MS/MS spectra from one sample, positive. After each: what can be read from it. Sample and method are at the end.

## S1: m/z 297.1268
120.081 100 C8H10N+ (C6H11NO3S lost)
232.929 21
250.936 8
150.059 5 C5H12NO2S+ (C9H9NO lost)
84.960 4
Interpretation: [M+H]+ of C14H20N2O3S; probably H-Phe-Met-OH, CSCCC(NC(=O)C(N)Cc1ccccc1)C(=O)O or a near isomer. Class: Carboxylic acids and derivatives. RT = 2.2 min.
Structure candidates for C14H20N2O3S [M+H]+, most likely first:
- H-Phe-Met-OH, CSCCC(NC(=O)C(N)Cc1ccccc1)C(=O)O: 74%
- none of these: 26%

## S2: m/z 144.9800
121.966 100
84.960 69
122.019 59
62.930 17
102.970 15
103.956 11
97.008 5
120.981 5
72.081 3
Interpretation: Reads as inorganic or metal-containing ion. RT = 2.2 min

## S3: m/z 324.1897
324.189 100 precursor
211.105 61 C8H16N2NaO3+ (C6H11NO lost)
296.195 13 C13H27N3NaO3+ (CO lost)
86.097 10 C5H12N+
154.084 7 C6H13NNaO2+ (C8H14N2O2 lost)
285.127 6
206.841 6
61.087 5
Interpretation: Tentative composition C14H27N3NaO4+. This scan alone may not settle the call. RT = 2.1 min

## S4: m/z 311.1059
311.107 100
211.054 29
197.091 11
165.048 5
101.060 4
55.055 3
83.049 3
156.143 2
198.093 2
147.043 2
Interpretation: Precursor loses C6H10O4 to 165.048. Fragments with one fitting formula: 101.060 C5H9O2+, 83.049 C5H7O+, 55.055 C4H7+. RT = 2.2 min

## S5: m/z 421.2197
421.220 100 precursor
403.209 11 C21H32NaO6+ (H2O lost)
72.081 1
70.065 1
Interpretation: Composition C21H34NaO7+; not identified further. This scan alone may not settle the call. RT = 2.1 min

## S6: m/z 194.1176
194.118 100 precursor
135.044 62 C8H7O2+ (C3H9N lost)
58.066 20 C3H8N+ (C8H8O2 lost)
111.969 4
107.049 4 C7H7O+ (C4H9NO lost)
136.048 2
71.952 2
Interpretation: [M]+ of C11H16NO2; a weak lead is (4-carboxyphenyl)methyl-trimethylazanium, C[N+](C)(C)Cc1ccc(C(=O)O)cc1 or something close to it. RT = 2.1 min.
Structure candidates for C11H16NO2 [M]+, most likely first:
- (4-carboxyphenyl)methyl-trimethylazanium, C[N+](C)(C)Cc1ccc(C(=O)O)cc1: 48%
- (3-carboxyphenyl)methyl-trimethylazanium, C[N+](C)(C)Cc1cccc(C(=O)O)c1: 6%
- none of these: 46%

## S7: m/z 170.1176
128.951 100
146.962 69
138.091 48 C8H12NO+ (CH4O lost)
110.060 48 C6H8NO+ (C3H8O lost)
170.118 41 precursor
85.065 27 C5H9O+ (C4H7NO lost)
95.086 25 C7H11+ (C2H5NO2 lost)
140.107 24 C8H14NO+ (CH2O lost)
72.081 19 C4H10N+ (C5H6O2 lost)
89.071 18
Interpretation: Likely formula C9H15NO2 ([M+H]+, ion C9H16NO2+). RT = 2.2 min

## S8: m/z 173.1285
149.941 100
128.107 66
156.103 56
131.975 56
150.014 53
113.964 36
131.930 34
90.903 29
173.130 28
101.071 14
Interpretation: Tentative composition C8H17N2O2+. This scan alone may not settle the call. Some main peaks are unassigned, so the spectrum may be mixed. RT = 2.1 min

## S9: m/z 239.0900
193.086 100 C11H13O3+ (CH2O2 lost)
135.081 18 C9H11O+ (C3H4O4 lost)
151.076 14 C9H11O2+ (C3H4O3 lost)
149.097 12 C10H13O+ (C2H2O4 lost)
89.060 7 C4H9O2+ (C8H6O3 lost)
194.090 6
147.081 4 C10H11O+ (C2H4O4 lost)
133.087 3
Interpretation: Likely formula C12H14O5 ([M+H]+, ion C12H15O5+). RT = 2.0 min

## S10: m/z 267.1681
267.169 100 precursor
154.085 28 C6H13NNaO2+ (C6H11NO lost)
84.960 6
248.901 6
85.040 4 C3H5N2O+ (C9H19NaO2 lost)
Interpretation: Tentative composition C12H24N2NaO3+. This ion alone may not settle the call. RT = 2.1 min

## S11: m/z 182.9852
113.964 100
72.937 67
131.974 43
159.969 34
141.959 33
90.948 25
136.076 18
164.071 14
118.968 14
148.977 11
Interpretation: Reads as inorganic or metal-containing ion. RT = 2.1 min

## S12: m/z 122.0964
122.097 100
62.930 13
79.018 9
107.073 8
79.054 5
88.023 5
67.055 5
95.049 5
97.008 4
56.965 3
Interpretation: Likely formula C8H11N ([M+H]+, ion C8H12N+). RT = 2.2 min

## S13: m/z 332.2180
173.129 100 C8H17N2O2+ (C7H13NO3 lost)
201.123 26 C9H17N2O3+ (C6H13NO2 lost)
72.081 17 C4H10N+
101.071 13 C4H9N2O+
128.107 8 C7H14NO+
74.060 4 C3H8NO+
129.102 4
174.132 3
107.049 3
Interpretation: Likely formula C15H29N3O5 ([M+H]+, ion C15H30N3O5+). Class: Carboxylic acids and derivatives. RT = 2.1 min.
Structure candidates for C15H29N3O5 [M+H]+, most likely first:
- Thr-Val-Leu, CC(C)CC(NC(=O)C(NC(=O)C(N)C(C)O)C(C)C)C(=O)O: 21%
- Thr-Val-Ile, CCC(C)C(NC(=O)C(NC(=O)C(N)C(C)O)C(C)C)C(=O)O: 9%
- none of these: 70%

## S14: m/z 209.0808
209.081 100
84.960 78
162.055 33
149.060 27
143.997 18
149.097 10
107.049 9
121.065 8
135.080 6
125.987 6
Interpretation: Tentative composition C11H13O4+. This scan alone may not settle the call. RT = 2.2 min

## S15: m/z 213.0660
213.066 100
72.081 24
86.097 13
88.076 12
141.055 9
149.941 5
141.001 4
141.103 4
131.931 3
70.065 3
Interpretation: Fragments with one fitting formula: 88.076 C4H10NO+, 72.081 C4H10N+, 70.065 C4H8N+. RT = 2.1 min

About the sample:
Species: Rattus norvegicus
Instrument: Q Exactive
Preparation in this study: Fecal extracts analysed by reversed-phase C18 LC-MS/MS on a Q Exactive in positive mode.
Sample: treatment: control diet; setting: normal light-dark cycle; material: feces
Project: ONR Primary - Rat - fecal
Keywords: ONR, Stool, metabolomics, sleep, GNPS
